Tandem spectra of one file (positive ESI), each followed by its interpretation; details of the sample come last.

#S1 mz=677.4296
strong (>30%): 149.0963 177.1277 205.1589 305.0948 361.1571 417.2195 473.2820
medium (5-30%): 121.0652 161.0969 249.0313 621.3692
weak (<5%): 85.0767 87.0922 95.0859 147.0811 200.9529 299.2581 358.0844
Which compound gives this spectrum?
Ion C42H62O5P+, likely [M+H]+ of C42H61O5P; structure open. Retention time: 11.3 min.
Annotated peaks: 121.0652 C8H9O+ | 149.0963 C10H13O+ | 161.0969 C11H13O+ | 177.1277 C12H17O+ | 205.1589 C14H21O+ | 249.0313 C12H10O4P+ | 305.0948 C16H18O4P+ | 361.1571 C20H26O4P+ | 417.2195 C24H34O4P+ | 473.2820 C28H42O4P+ | 621.3692 C38H54O5P+ loss of C4H8
Chance of each structure for C42H61O5P [M+H]+: 0.18 Cc1cc(CCCOP2(=O)Oc3c(cc(C(C)(C)C)cc3C(C)(C)C)-c3cc(C(C)(C)C)cc(C(C)(C)C)c3O2)cc(C(C)(C)C)c1O | 0.82 something else

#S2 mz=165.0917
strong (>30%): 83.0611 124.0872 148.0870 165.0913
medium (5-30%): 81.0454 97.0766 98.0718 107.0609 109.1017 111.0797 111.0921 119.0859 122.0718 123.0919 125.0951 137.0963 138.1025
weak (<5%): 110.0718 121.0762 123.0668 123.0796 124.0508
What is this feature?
Tentative composition C10H13O2+. Possibly formed in the source. Retention time: 12.2 min.

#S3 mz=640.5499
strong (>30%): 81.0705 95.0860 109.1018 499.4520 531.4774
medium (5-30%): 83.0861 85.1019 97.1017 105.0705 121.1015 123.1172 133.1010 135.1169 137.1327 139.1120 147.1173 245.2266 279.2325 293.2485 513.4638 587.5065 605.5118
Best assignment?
Mass differences fit H2O + NH3 to 605.5118. Small ions: 147.1173 C11H15+, 139.1120 C9H15O+, 137.1327 C10H17+, 135.1169 C10H15+, 133.1010 C10H13+, 123.1172 C9H15+, 121.1015 C9H13+, 109.1018 C8H13+, 105.0705 C8H9+, 97.1017 C7H13+, 95.0860 C7H11+, 85.1019 C6H13+, 83.0861 C6H11+, 81.0705 C6H9+. Candidate ion formulas, none certain: C38H74NO6+ (85% of fragment height). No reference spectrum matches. Retention time: 12.2 min.

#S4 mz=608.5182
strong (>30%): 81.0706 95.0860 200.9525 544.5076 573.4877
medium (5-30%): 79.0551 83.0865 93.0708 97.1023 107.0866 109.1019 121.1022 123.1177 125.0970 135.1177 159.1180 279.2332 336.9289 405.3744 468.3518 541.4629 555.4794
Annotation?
Small ions: 135.1177 C10H15+, 125.0970 C8H13O+, 123.1177 C9H15+, 109.1019 C8H13+, 95.0860 C7H11+, 81.0706 C6H9+. No formula scored well. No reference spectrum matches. Retention time: 11.8 min.

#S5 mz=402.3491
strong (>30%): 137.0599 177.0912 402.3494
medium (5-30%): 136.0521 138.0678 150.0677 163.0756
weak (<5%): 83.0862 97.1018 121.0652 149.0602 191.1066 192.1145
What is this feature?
Candidate ion formulas, none certain: C23H49NO2P+ (100% of fragment height). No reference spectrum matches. Retention time: 11.6 min.

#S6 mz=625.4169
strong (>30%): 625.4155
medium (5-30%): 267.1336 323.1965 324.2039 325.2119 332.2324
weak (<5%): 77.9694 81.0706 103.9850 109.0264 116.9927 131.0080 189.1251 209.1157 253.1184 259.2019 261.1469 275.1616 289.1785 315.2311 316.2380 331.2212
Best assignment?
Small ions: 81.0706 C6H9+. No formula scored well. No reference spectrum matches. Retention time: 11.5 min.

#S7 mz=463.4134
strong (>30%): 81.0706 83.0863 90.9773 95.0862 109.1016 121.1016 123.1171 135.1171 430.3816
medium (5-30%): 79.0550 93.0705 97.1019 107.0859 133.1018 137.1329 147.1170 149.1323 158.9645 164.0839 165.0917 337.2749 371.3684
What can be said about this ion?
Small ions: 165.0917 C10H13O2+, 149.1323 C11H17+, 147.1170 C11H15+, 137.1329 C10H17+, 135.1171 C10H15+, 133.1018 C10H13+, 123.1171 C9H15+, 121.1016 C9H13+, 109.1016 C8H13+, 107.0859 C8H11+, 97.1019 C7H13+, 95.0862 C7H11+, 93.0705 C7H9+, 83.0863 C6H11+, 81.0706 C6H9+, 79.0550 C6H7+. Candidate ion formulas, none certain: C30H55O3+ (90% of fragment height). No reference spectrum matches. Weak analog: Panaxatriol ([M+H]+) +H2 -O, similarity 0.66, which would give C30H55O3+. Retention time: 12.2 min.

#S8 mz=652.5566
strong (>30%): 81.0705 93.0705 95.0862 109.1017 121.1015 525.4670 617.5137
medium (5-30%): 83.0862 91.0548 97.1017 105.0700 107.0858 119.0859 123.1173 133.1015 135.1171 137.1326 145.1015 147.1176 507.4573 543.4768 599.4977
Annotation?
Small ions: 147.1176 C11H15+, 145.1015 C11H13+, 137.1326 C10H17+, 135.1171 C10H15+, 133.1015 C10H13+, 123.1173 C9H15+, 121.1015 C9H13+, 119.0859 C9H11+, 109.1017 C8H13+, 107.0858 C8H11+, 105.0700 C8H9+, 97.1017 C7H13+, 95.0862 C7H11+, 93.0705 C7H9+, 91.0548 C7H7+, 83.0862 C6H11+, 81.0705 C6H9+. No formula scored well. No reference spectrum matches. Retention time: 11.4 min.

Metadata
Sample origin: Mus musculus
Acquired on: Q Exactive
Preparation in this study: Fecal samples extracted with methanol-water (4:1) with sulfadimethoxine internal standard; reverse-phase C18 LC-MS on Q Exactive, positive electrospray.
Run details: time: day 75; treatment: iron-deficient diet; method: C18 reverse phase, positive ESI, Q Exactive; extract: methanol-water (4:1); health: healthy; material: feces
Title: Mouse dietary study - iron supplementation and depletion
Tags: Dietary study, iron, metals
